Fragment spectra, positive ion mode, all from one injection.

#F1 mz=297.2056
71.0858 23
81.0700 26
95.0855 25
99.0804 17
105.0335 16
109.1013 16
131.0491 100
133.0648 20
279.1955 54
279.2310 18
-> Tentative composition C17H29O4+. Retention 4.3 min.
Peak assignments: 71.0858 C5H11+; 81.0700 C6H9+; 95.0855 C7H11+; 99.0804 C6H11O+; 105.0335 C7H5O+; 109.1013 C8H13+; 131.0491 C9H7O+; 133.0648 C9H9O+; 279.1955 C17H27O3+ (H2O lost)

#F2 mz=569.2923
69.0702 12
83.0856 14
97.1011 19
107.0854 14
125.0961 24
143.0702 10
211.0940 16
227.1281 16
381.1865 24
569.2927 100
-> Tentative composition C27H46NaO11+. Retention 4.4 min.
Peak assignments: 69.0702 C5H9+; 83.0856 C6H11+; 97.1011 C7H13+; 107.0854 C8H11+; 125.0961 C8H13O+; 143.0702 C7H11O3+; 211.0940 C9H16NaO4+; 227.1281 C12H19O4+; 569.2927 C27H46NaO11+ (precursor)

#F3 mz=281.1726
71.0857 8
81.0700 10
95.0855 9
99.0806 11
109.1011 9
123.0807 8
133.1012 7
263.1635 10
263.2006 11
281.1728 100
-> Tentative composition C14H26NaO4+. A better scan would help confirm this. Retention 4.1 min.
Chance of each structure for C14H26O4 [M+Na]+: Tetradecanedioic acid, O=C(O)CCCCCCCCCCCCC(=O)O 0.14; other 0.86
Peak assignments: 71.0857 C5H11+; 81.0700 C6H9+; 95.0855 C7H11+; 99.0806 C6H11O+; 109.1011 C8H13+; 123.0807 C8H11O+; 133.1012 C10H13+; 281.1728 C14H26NaO4+ (precursor)

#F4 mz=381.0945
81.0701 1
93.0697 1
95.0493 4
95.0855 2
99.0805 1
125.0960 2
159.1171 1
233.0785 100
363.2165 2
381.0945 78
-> Likely formula C19H18O7 ([M+Na]+, ion C19H18NaO7+). A better scan would help confirm this. Retention 4.1 min.
Peak assignments: 233.0785 C11H14NaO4+; 381.0945 C19H18NaO7+ (precursor)

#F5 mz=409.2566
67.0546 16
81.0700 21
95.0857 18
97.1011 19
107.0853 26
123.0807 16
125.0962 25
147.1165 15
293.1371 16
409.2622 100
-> Fragments with one fitting formula: 147.1165 C11H15+, 125.0962 C8H13O+, 123.0807 C8H11O+, 107.0853 C8H11+, 97.1011 C7H13+, 95.0857 C7H11+, 81.0700 C6H9+, 67.0546 C5H7+. Formula: undetermined. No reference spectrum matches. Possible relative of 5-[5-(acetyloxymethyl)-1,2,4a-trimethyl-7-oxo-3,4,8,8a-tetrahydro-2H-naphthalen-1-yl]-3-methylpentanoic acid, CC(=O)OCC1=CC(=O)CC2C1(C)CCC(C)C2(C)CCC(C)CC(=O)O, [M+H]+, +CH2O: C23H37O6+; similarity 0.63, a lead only. Retention 4.3 min.

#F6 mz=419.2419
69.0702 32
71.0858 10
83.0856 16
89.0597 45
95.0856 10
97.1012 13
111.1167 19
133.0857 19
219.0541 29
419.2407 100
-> Tentative composition C24H35O6+. Retention 4.4 min.
Peak assignments: 69.0702 C5H9+; 71.0858 C5H11+; 83.0856 C6H11+; 95.0856 C7H11+; 97.1012 C7H13+; 111.1167 C8H15+; 419.2407 C24H35O6+ (precursor)

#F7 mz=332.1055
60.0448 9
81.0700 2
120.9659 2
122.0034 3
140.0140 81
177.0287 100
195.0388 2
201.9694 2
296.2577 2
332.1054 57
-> Tentative composition C12H24NNaO4PS+. Retention 4.1 min.
Peak assignments: 60.0448 C2H6NO+; 177.0287 C4H11NaO4P+; 332.1054 C12H24NNaO4PS+ (precursor)

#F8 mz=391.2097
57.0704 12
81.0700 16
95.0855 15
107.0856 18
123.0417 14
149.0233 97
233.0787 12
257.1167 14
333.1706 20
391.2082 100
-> Fragments with one fitting formula: 107.0856 C8H11+, 95.0855 C7H11+, 81.0700 C6H9+, 57.0704 C4H9+. Formula: undetermined. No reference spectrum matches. Retention 4.4 min.

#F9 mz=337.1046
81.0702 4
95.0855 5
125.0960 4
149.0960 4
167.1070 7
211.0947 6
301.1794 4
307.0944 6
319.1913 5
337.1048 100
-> Tentative composition C18H18NaO5+. Retention 4.0 min.
Peak assignments: 81.0702 C6H9+; 95.0855 C7H11+; 125.0960 C8H13O+; 149.0960 C10H13O+; 167.1070 C10H15O2+; 307.0944 C17H16NaO4+ (CH2O lost); 337.1048 C18H18NaO5+ (precursor)

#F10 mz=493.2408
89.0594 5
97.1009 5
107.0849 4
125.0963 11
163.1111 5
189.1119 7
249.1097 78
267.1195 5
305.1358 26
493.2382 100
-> Likely formula C24H38O9 ([M+Na]+, ion C24H38NaO9+). Retention 4.3 min.
Peak assignments: 89.0594 C4H9O2+; 97.1009 C7H13+; 107.0849 C8H11+; 125.0963 C8H13O+; 163.1111 C11H15O+; 189.1119 C9H17O4+; 249.1097 C12H18NaO4+; 267.1195 C12H20NaO5+; 305.1358 C15H22NaO5+; 493.2382 C24H38NaO9+ (precursor)

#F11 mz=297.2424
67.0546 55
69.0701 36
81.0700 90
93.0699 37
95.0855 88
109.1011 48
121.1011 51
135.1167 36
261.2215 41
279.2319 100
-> A weak lead: FA 18:1;O2, C18H34O4, [M+H-H2O]+. Retention 4.4 min.
Peak assignments: 67.0546 C5H7+; 69.0701 C5H9+; 81.0700 C6H9+; 93.0699 C7H9+; 95.0855 C7H11+; 109.1011 C8H13+; 121.1011 C9H13+; 135.1167 C10H15+; 261.2215 C18H29O+ (2 H2O lost); 279.2319 C18H31O2+ (H2O lost)

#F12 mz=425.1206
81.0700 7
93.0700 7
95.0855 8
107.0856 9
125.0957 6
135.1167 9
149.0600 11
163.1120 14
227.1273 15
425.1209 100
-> Tentative composition C21H22NaO8+. A better scan would help confirm this. Retention 4.2 min.
Peak assignments: 81.0700 C6H9+; 93.0700 C7H9+; 95.0855 C7H11+; 107.0856 C8H11+; 125.0957 C8H13O+; 135.1167 C10H15+; 149.0600 C9H9O2+; 163.1120 C11H15O+; 425.1209 C21H22NaO8+ (precursor)

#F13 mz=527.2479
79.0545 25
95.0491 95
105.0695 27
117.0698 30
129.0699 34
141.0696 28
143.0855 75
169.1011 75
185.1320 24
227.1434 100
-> Likely formula C26H38O11 ([M+H]+, ion C26H39O11+). Retention 4.3 min.
Peak assignments: 79.0545 C6H7+; 95.0491 C6H7O+; 105.0695 C8H9+; 117.0698 C9H9+; 129.0699 C10H9+; 141.0696 C11H9+; 143.0855 C11H11+; 169.1011 C13H13+; 185.1320 C14H17+; 227.1434 C16H19O+

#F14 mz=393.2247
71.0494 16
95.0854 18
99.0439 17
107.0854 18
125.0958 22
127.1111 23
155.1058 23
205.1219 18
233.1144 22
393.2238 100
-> Likely formula C20H34O6 ([M+Na]+, ion C20H34NaO6+). Retention 4.1 min.
Peak assignments: 71.0494 C4H7O+; 95.0854 C7H11+; 99.0439 C5H7O2+; 107.0854 C8H11+; 125.0958 C8H13O+; 127.1111 C8H15O+; 155.1058 C9H15O2+; 205.1219 C13H17O2+; 233.1144 C12H18NaO3+; 393.2238 C20H34NaO6+ (precursor)

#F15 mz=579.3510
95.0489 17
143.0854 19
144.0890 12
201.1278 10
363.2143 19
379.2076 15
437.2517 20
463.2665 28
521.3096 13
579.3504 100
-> Fragments with one fitting formula: 143.0854 C11H11+, 95.0489 C6H7O+. Formula: undetermined. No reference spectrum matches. Retention 4.1 min.

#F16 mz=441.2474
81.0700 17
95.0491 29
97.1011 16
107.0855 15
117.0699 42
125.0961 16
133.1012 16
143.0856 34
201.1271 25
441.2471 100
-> Tentative composition C21H38NaO8+. Another ion of the same compound would help confirm this. Retention 4.1 min.
Peak assignments: 81.0700 C6H9+; 95.0491 C6H7O+; 97.1011 C7H13+; 107.0855 C8H11+; 117.0699 C9H9+; 125.0961 C8H13O+; 133.1012 C10H13+; 143.0856 C11H11+; 201.1271 C14H17O+; 441.2471 C21H38NaO8+ (precursor)

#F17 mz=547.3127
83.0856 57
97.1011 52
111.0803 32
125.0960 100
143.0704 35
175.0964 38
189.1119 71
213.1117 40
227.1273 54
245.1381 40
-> Tentative composition C27H47O11+. Retention 4.3 min.
Peak assignments: 83.0856 C6H11+; 97.1011 C7H13+; 111.0803 C7H11O+; 125.0960 C8H13O+; 143.0704 C7H11O3+; 175.0964 C8H15O4+; 189.1119 C9H17O4+; 213.1117 C11H17O4+; 227.1273 C12H19O4+; 245.1381 C12H21O5+

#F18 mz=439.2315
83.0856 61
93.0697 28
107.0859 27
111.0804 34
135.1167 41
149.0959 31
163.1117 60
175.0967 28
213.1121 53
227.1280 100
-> Fragments with one fitting formula: 163.1117 C11H15O+, 149.0959 C10H13O+, 135.1167 C10H15+, 111.0804 C7H11O+, 107.0859 C8H11+, 93.0697 C7H9+, 83.0856 C6H11+. Tentative formulas, best first: C23H35O8+ (96% of fragment height). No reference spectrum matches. Retention 4.1 min.

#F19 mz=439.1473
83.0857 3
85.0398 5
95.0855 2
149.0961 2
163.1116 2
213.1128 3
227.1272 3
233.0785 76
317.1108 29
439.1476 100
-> Likely formula C21H24N2O7 ([M+Na]+, ion C21H24N2NaO7+). Retention 4.1 min.
Peak assignments: 85.0398 C3H5N2O+; 233.0785 C11H14NaO4+; 317.1108 C14H18N2NaO5+; 439.1476 C21H24N2NaO7+ (precursor)

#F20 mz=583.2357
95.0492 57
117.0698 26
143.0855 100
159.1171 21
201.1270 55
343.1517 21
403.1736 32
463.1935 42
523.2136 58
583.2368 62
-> Tentative composition C26H40NaO13+. Retention 4.1 min.
Peak assignments: 95.0492 C6H7O+; 117.0698 C9H9+; 143.0855 C11H11+; 159.1171 C12H15+; 201.1270 C14H17O+; 343.1517 C18H24NaO5+; 403.1736 C20H28NaO7+; 463.1935 C22H32NaO9+; 523.2136 C24H36NaO11+ (C2H4O2 lost); 583.2368 C26H40NaO13+ (precursor)

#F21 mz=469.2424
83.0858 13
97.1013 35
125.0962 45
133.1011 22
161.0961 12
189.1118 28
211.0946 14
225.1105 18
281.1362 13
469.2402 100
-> Fragments with one fitting formula: 133.1011 C10H13+, 125.0962 C8H13O+, 97.1013 C7H13+, 83.0858 C6H11+. Formula: undetermined. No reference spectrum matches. Retention 4.1 min.

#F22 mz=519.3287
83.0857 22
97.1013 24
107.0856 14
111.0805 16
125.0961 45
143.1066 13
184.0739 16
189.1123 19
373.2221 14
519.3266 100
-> Fragments with one fitting formula: 143.1066 C8H15O2+, 125.0961 C8H13O+, 111.0805 C7H11O+, 107.0856 C8H11+, 97.1013 C7H13+, 83.0857 C6H11+. Tentative formulas, best first: C28H48NaO7+ (95% of fragment height). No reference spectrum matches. Retention 4.2 min.

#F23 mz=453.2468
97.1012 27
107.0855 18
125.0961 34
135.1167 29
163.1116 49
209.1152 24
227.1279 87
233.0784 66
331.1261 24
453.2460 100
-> The ion at 227.1279 would be the monomer if this is a proton-bound dimer. Fragments with one fitting formula: 163.1116 C11H15O+, 135.1167 C10H15+, 125.0961 C8H13O+, 107.0855 C8H11+, 97.1012 C7H13+. Formula: undetermined. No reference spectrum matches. Retention 4.3 min.

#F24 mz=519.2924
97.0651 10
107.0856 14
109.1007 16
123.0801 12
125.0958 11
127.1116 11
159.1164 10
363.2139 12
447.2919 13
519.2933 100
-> Tentative composition C27H44NaO8+. Retention 4.0 min.
Peak assignments: 97.0651 C6H9O+; 107.0856 C8H11+; 109.1007 C8H13+; 123.0801 C8H11O+; 125.0958 C8H13O+; 127.1116 C8H15O+; 159.1164 C12H15+; 363.2139 C19H32NaO5+; 519.2933 C27H44NaO8+ (precursor)

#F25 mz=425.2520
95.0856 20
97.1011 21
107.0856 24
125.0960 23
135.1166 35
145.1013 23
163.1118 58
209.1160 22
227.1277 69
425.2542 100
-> Tentative composition C23H37O7+. A better scan would help confirm this. Retention 4.2 min.
Peak assignments: 95.0856 C7H11+; 97.1011 C7H13+; 107.0856 C8H11+; 125.0960 C8H13O+; 135.1166 C10H15+; 145.1013 C11H13+; 163.1118 C11H15O+; 227.1277 C12H19O4+; 425.2542 C23H37O7+ (precursor)

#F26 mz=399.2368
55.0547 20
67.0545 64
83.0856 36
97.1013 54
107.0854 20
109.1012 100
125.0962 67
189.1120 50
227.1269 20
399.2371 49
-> Likely formula C21H34O7 ([M+H]+, ion C21H35O7+). Retention 4.2 min.
Peak assignments: 55.0547 C4H7+; 67.0545 C5H7+; 83.0856 C6H11+; 97.1013 C7H13+; 107.0854 C8H11+; 109.1012 C8H13+; 125.0962 C8H13O+; 189.1120 C9H17O4+; 227.1269 C12H19O4+; 399.2371 C21H35O7+ (precursor)

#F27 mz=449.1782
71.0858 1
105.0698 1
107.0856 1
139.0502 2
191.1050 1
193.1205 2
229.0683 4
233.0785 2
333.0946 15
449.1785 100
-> Tentative composition C21H30NaO9+. A better scan would help confirm this. Retention 4.1 min.
Peak assignments: 71.0858 C5H11+; 105.0698 C8H9+; 107.0856 C8H11+; 191.1050 C10H16NaO2+; 193.1205 C10H18NaO2+; 229.0683 C8H14NaO6+; 233.0785 C11H14NaO4+; 333.0946 C15H18NaO7+; 449.1785 C21H30NaO9+ (precursor)

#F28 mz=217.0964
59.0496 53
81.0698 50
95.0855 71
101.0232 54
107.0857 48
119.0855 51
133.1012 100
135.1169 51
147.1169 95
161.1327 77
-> Fragments with one fitting formula: 133.1012 C10H13+, 119.0855 C9H11+, 107.0857 C8H11+, 95.0855 C7H11+, 81.0698 C6H9+, 59.0496 C3H7O+. Formula: undetermined. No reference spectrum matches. Retention 4.1 min.

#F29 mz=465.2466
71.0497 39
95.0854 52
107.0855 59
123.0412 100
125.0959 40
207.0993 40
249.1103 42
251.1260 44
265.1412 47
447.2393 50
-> Fragments with one fitting formula: 125.0959 C8H13O+, 107.0855 C8H11+, 95.0854 C7H11+, 71.0497 C4H7O+. Tentative formulas, best first: C24H34N4NaO4+ (95% of fragment height). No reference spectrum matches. Retention 4.0 min.

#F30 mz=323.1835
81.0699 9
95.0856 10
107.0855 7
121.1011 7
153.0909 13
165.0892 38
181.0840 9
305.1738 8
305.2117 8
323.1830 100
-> Losses from the precursor: H2O to 305.1738. Fragments with one fitting formula: 121.1011 C9H13+, 107.0855 C8H11+, 95.0856 C7H11+, 81.0699 C6H9+. Tentative formulas, best first: C16H28NaO5+ (90% of fragment height). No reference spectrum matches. Retention 4.3 min.

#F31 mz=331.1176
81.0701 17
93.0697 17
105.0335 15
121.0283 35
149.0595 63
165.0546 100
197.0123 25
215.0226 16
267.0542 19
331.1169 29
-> Tentative composition C18H19O6+. Retention 4.2 min.
Chance of each structure for C18H18O6 [M+H]+: O=C(OCCOCCOC(=O)c1ccc(O)cc1)c1ccccc1 (in silico) 0.09; O=C(OCCOCCOC(=O)c1ccccc1O)c1ccccc1 (in silico) 0.08; other 0.83
Peak assignments: 81.0701 C6H9+; 93.0697 C7H9+; 105.0335 C7H5O+; 121.0283 C7H5O2+; 149.0595 C9H9O2+; 165.0546 C9H9O3+; 331.1169 C18H19O6+ (precursor)

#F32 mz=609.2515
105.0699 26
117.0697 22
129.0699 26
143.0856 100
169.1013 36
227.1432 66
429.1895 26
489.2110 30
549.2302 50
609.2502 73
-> Likely formula C28H42O13 ([M+Na]+, ion C28H42NaO13+). Retention 4.3 min.
Peak assignments: 105.0699 C8H9+; 117.0697 C9H9+; 129.0699 C10H9+; 143.0856 C11H11+; 169.1013 C13H13+; 227.1432 C16H19O+; 429.1895 C22H30NaO7+; 549.2302 C26H38NaO11+ (C2H4O2 lost); 609.2502 C28H42NaO13+ (precursor)

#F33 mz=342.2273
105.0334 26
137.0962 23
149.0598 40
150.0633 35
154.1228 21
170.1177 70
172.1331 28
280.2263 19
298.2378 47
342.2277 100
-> Ion formula C18H32NO5+; adduct and structure open. A better scan would help confirm this. Retention 4.2 min.
Peak assignments: 105.0334 C7H5O+; 137.0962 C9H13O+; 149.0598 C9H9O2+; 154.1228 C9H16NO+; 170.1177 C9H16NO2+; 172.1331 C9H18NO2+; 280.2263 C17H30NO2+ (CH2O3 lost); 298.2378 C17H32NO3+ (CO2 lost); 342.2277 C18H32NO5+ (precursor)

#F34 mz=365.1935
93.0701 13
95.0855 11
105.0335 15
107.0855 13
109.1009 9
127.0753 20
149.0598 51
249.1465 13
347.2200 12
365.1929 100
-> Tentative composition C18H30NaO6+. Retention 4.4 min.
Peak assignments: 93.0701 C7H9+; 95.0855 C7H11+; 105.0335 C7H5O+; 107.0855 C8H11+; 109.1009 C8H13+; 127.0753 C7H11O2+; 149.0598 C9H9O2+; 249.1465 C13H22NaO3+; 365.1929 C18H30NaO6+ (precursor)

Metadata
Organism or sample type: Homo sapiens
Acquired on: Q Exactive
Method: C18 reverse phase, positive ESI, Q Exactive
Extract: ethanol-water (1:1)
Clinical group: Staphylococcus aureus device infection
Material: skin swab
Treatment: bacteriophage therapy with antibiotics
Time: day 1
Study: Bacteriophage
